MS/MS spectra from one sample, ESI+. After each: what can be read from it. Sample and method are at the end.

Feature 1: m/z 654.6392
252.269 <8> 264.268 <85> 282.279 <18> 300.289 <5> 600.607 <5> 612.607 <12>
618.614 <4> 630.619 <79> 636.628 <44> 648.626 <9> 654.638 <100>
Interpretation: Ion C41H84NO4+, likely [M+H]+ of C41H83NO4; structure open. Eluted at 8.5 min.
Peak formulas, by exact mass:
m/z 252.269 C17H34N+
m/z 264.268 C18H34N+
m/z 282.279 C18H36NO+
m/z 300.289 C18H38NO2+
m/z 600.607 C41H78NO+ (3 H2O lost)
m/z 618.614 C41H80NO2+ (2 H2O lost)
m/z 636.628 C41H82NO3+ (H2O lost)
m/z 654.638 C41H84NO4+ (precursor)

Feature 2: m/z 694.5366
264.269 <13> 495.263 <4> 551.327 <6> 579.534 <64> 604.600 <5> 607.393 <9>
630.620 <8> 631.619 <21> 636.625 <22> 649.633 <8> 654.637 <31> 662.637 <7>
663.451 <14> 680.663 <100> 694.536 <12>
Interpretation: The ion is C37H77NO8P+. Much of the strong signal is not assigned to this ion. Eluted at 8.5 min.

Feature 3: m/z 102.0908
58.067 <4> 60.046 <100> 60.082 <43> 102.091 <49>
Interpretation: Ion formula probably C5H12NO+. Eluted at 8.5 min.

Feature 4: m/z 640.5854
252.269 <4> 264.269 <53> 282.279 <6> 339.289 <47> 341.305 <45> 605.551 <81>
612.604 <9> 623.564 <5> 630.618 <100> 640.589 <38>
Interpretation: The ion is C39H78NO5+. Eluted at 8.5 min.
Peak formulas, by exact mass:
m/z 252.269 C17H34N+
m/z 264.269 C18H34N+
m/z 282.279 C18H36NO+
m/z 339.289 C21H39O3+
m/z 341.305 C21H41O3+
m/z 605.551 C39H73O4+ (H2O + NH3 lost)
m/z 623.564 C39H75O5+ (NH3 lost)
m/z 640.589 C39H78NO5+ (precursor)

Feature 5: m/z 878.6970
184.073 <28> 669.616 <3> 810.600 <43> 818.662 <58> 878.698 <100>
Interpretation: Ion C52H97NO7P+, likely [M+H]+ of C52H96NO7P; structure open. Eluted at 8.5 min.
Peak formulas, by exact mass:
m/z 184.073 C5H15NO4P+
m/z 669.616 C45H81O3+
m/z 878.698 C52H97NO7P+ (precursor)

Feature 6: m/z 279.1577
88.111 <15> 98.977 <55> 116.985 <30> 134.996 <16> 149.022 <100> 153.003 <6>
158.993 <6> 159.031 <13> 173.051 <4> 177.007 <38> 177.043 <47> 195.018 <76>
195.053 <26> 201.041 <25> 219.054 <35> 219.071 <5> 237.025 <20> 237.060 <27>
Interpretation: Ion C16H23O4+, likely [M+H]+ of C16H22O4; structure open. Much of the strong signal is not assigned to this ion. Eluted at 8.5 min.

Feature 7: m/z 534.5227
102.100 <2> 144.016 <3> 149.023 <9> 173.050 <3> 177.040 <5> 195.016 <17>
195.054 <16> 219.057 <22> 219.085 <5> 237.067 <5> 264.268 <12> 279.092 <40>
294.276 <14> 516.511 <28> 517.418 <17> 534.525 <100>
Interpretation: Ion formula probably C35H68NO2+. This scan alone may not settle the call. Eluted at 8.5 min.

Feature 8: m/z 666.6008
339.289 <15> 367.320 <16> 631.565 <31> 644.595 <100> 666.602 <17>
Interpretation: The ion is C41H80NO5+. Much of the strong signal is not assigned to this ion. Eluted at 8.6 min.

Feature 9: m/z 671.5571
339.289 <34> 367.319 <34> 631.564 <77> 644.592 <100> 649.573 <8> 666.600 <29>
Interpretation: Ion formula probably C41H76NaO5+. Eluted at 8.6 min.

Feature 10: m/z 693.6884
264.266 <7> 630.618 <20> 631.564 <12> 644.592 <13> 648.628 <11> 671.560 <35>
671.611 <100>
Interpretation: Ion formula probably C44H89N2O3+. Much of the strong signal is not assigned to this ion. Eluted at 8.6 min.

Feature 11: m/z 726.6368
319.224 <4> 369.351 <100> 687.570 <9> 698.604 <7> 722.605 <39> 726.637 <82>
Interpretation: Ion formula probably C47H84NO4+. This scan alone may not settle the call. Eluted at 8.6 min.
Peak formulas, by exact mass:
m/z 369.351 C27H45+
m/z 698.604 C45H80NO4+ (C2H4 lost)
m/z 726.637 C47H84NO4+ (precursor)

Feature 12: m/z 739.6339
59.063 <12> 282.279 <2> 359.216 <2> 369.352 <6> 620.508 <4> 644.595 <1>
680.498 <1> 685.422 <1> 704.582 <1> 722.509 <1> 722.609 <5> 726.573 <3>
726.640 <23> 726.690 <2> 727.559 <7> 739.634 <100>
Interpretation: Ion formula probably C47H83N2O4+. Another ion of the same compound would help confirm this. Eluted at 8.6 min.

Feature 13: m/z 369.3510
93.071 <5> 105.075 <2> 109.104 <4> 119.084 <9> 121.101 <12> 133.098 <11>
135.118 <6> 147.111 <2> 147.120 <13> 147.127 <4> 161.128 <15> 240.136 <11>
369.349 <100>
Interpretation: Ion formula probably C27H45+. Eluted at 8.6 min.

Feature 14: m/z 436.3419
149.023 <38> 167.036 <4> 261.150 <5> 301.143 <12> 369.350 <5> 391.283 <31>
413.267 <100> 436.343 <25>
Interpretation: The ion is C26H46NO4+. This scan alone may not settle the call. Much of the strong signal is not assigned to this ion. Eluted at 8.6 min.

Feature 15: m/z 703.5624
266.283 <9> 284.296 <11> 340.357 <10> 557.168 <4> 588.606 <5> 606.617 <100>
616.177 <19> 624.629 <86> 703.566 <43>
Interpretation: Ion formula probably C45H76NaO4+. Another ion of the same compound would help confirm this. Much of the strong signal is not assigned to this ion. Eluted at 8.7 min.

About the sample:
Organism or sample type: Mus musculus
Run details: material: plasma; time: 10 months; treatment: maternal control diet, no BPA
Title: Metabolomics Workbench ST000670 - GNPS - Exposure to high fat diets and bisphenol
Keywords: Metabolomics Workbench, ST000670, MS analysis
